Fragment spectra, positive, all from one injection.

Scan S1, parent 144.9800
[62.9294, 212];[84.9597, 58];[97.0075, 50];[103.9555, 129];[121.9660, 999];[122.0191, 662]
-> Reads as inorganic or metal-containing ion. Retention time: 5.8 min.

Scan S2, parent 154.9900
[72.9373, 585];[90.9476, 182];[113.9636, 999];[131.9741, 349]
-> Reads as inorganic or metal-containing ion. Retention time: 5.5 min.

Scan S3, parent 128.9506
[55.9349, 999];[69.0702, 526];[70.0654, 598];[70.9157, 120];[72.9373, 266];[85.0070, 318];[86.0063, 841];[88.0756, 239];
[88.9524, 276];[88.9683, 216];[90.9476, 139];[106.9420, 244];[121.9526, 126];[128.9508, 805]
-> Probably not a sample metabolite as such: iron adduct ion, FeC2H3NO2+. This scan alone may not settle the call. Retention time: 5.9 min.

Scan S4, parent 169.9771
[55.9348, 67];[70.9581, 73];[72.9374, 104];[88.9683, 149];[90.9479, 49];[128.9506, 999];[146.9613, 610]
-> Reads as inorganic or metal-containing ion. Retention time: 5.8 min.

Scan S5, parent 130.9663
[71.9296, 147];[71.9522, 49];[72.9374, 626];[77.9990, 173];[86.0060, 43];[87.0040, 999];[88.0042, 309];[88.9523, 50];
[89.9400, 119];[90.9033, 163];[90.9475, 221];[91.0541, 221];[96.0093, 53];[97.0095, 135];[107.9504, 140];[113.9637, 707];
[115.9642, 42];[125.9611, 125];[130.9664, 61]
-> Reads as inorganic or metal-containing ion. Retention time: 5.5 min.

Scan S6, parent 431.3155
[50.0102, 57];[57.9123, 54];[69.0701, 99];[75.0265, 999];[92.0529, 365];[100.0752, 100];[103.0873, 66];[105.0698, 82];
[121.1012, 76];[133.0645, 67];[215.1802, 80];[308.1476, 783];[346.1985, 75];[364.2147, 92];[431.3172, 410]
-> Ion formula C27H43O4+; adduct and structure open. This scan alone may not settle the call. Some main peaks are unassigned, so the spectrum may be mixed. Retention time: 5.9 min.

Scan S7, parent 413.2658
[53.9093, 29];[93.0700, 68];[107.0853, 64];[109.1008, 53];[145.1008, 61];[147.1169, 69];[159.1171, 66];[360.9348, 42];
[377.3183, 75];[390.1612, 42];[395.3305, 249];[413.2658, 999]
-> Best ion formula, uncertain: C24H38NaO4+. Retention time: 5.5 min.

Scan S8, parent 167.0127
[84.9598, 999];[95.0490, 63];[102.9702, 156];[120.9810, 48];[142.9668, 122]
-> Reads as inorganic or metal-containing ion. Retention time: 5.7 min.

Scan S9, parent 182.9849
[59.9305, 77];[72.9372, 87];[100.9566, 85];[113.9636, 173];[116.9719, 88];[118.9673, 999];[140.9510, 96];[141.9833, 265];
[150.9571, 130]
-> Reads as inorganic or metal-containing ion. Retention time: 5.5 min.

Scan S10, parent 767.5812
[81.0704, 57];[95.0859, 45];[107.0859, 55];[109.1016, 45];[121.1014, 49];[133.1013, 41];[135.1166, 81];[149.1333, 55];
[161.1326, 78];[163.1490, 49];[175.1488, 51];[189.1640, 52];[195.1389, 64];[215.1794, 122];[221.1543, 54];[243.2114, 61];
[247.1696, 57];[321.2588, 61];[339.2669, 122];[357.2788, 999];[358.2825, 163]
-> Tentatively CC(CCC(=O)OC1CCC2(C)C(CCC3C2CC(O)C2(C)C(C(C)CCC(=O)O)CCC32)C1)C1CCC2C3CCC4CC(O)CCC4(C)C3CC(O)C12C or a related isomer (C48H78O7, [M+H]+). Likely class: Steroids and steroid derivatives. Retention time: 5.8 min.
Fragment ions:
- 81.0704 C6H9+
- 95.0859 C7H11+
- 107.0859 C8H11+
- 109.1016 C8H13+
- 121.1014 C9H13+
- 133.1013 C10H13+
- 135.1166 C10H15+
- 161.1326 C12H17+
- 175.1488 C13H19+
- 189.1640 C14H21+
- 215.1794 C16H23+
- 221.1543 C14H21O2+
- 243.2114 C18H27+
- 247.1696 C16H23O2+
- 339.2669 C24H35O+
- 357.2788 C24H37O2+

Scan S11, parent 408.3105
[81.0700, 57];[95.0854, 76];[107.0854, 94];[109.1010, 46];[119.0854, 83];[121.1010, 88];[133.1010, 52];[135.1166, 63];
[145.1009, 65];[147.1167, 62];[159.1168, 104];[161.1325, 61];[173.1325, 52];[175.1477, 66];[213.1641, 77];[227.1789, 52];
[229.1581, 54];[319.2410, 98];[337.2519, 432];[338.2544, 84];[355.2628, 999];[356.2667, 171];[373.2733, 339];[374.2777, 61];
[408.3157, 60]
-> Tentatively 7alpha-hydroxy-3-oxo-5beta-cholan-24-oate, CC(CCC(=O)O)C1CCC2C3C(O)CC4CC(=O)CCC4(C)C3CCC12C or a related isomer (C24H38O4, [M+NH4]+). Retention time: 5.8 min.
Fragment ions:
- 81.0700 C6H9+
- 95.0854 C7H11+
- 107.0854 C8H11+
- 109.1010 C8H13+
- 119.0854 C9H11+
- 121.1010 C9H13+
- 133.1010 C10H13+
- 135.1166 C10H15+
- 145.1009 C11H13+
- 147.1167 C11H15+
- 159.1168 C12H15+
- 161.1325 C12H17+
- 173.1325 C13H17+
- 175.1477 C13H19+
- 213.1641 C16H21+ (loss of C8H21NO4)
- 319.2410 C24H31+ (loss of H11NO4)
- 337.2519 C24H33O+ (loss of H9NO3)
- 355.2628 C24H35O2+ (loss of 2 H2O + NH3)
- 373.2733 C24H37O3+ (loss of H2O + NH3)
Chance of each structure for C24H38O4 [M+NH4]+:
- Apocholic acid, CC(CCC(=O)O)C1CCC2=C3CCC4CC(O)CCC4(C)C3CC(O)C21C (30%)
- 7alpha-hydroxy-3-oxo-5beta-cholan-24-oate, CC(CCC(=O)O)C1CCC2C3C(O)CC4CC(=O)CCC4(C)C3CCC12C (12%)
- other (58%)

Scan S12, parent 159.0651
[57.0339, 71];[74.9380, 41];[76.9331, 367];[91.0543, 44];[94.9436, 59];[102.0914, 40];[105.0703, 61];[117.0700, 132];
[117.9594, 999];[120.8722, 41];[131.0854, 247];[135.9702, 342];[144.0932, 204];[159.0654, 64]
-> Reads as inorganic or metal-containing ion. This scan alone may not settle the call. Retention time: 5.7 min.

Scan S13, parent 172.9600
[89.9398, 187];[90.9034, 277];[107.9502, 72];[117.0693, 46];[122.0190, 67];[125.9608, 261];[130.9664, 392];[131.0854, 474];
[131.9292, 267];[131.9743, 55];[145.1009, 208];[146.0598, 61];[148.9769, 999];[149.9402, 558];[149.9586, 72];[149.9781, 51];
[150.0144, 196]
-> Reads as inorganic or metal-containing ion. Retention time: 5.9 min.

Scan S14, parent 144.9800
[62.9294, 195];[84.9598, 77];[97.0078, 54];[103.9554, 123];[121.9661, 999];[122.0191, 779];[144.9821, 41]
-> Reads as inorganic or metal-containing ion. Retention time: 5.5 min.

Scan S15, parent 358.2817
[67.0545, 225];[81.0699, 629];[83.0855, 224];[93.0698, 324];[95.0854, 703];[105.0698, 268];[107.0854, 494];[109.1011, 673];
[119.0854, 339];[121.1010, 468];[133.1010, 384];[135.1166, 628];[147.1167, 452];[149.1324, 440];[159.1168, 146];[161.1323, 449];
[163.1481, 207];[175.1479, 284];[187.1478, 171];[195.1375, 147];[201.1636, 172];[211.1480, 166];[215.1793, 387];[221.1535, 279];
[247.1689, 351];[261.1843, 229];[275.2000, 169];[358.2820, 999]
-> Low-mass fragments fit 163.1481 C12H19+, 161.1323 C12H17+, 149.1324 C11H17+, 147.1167 C11H15+, 135.1166 C10H15+, 133.1010 C10H13+, 121.1010 C9H13+, 119.0854 C9H11+, 109.1011 C8H13+, 107.0854 C8H11+, 105.0698 C8H9+, 95.0854 C7H11+, 93.0698 C7H9+, 83.0855 C6H11+, 81.0699 C6H9+, 67.0545 C5H7+. No formula scored well. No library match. Retention time: 5.7 min.

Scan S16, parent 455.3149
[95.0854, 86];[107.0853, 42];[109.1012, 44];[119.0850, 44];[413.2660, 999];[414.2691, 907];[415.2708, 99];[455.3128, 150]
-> Ion formula C29H43O4+; adduct and structure open. This scan alone may not settle the call. Retention time: 5.4 min.

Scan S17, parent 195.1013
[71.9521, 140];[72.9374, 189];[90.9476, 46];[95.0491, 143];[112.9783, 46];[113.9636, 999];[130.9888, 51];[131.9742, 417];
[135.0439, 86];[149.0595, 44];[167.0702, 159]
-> C11H15O3+; most likely C11H14O3 as [M+H]+. No structure assigned. Some main peaks are unassigned, so the spectrum may be mixed. Retention time: 5.5 min.

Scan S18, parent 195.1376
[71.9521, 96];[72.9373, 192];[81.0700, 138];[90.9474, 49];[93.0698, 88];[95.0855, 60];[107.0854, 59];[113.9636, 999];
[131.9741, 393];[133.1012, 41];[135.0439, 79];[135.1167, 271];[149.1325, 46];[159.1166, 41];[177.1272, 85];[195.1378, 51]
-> C12H19O2+; most likely C12H18O2 as [M+H]+. No structure assigned. Some main peaks are unassigned, so the spectrum may be mixed. Retention time: 5.8 min.

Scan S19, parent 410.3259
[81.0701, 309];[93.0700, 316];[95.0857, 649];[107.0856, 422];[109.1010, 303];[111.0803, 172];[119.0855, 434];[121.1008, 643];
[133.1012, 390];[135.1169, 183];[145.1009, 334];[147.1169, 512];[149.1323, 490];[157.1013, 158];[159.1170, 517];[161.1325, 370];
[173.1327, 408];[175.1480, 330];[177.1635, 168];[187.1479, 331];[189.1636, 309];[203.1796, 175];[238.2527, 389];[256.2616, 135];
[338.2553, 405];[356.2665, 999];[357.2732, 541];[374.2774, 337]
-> Ion formula C24H44NO4+; adduct and structure open. Retention time: 5.8 min.
Fragment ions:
- 81.0701 C6H9+
- 93.0700 C7H9+
- 95.0857 C7H11+
- 107.0856 C8H11+
- 109.1010 C8H13+
- 111.0803 C7H11O+
- 119.0855 C9H11+
- 121.1008 C9H13+
- 133.1012 C10H13+
- 135.1169 C10H15+
- 145.1009 C11H13+
- 147.1169 C11H15+
- 149.1323 C11H17+
- 157.1013 C12H13+
- 159.1170 C12H15+
- 161.1325 C12H17+
- 173.1327 C13H17+
- 175.1480 C13H19+
- 177.1635 C13H21+
- 187.1479 C14H19+
- 189.1636 C14H21+
- 203.1796 C15H23+
- 238.2527 C16H32N+ (loss of C8H12O4)

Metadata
Source: Rattus
Mass spectrometer: Q Exactive
Preparation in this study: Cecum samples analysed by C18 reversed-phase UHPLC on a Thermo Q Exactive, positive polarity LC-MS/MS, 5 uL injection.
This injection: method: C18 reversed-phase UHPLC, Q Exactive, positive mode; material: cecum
Study: SEED - Rat Cecum
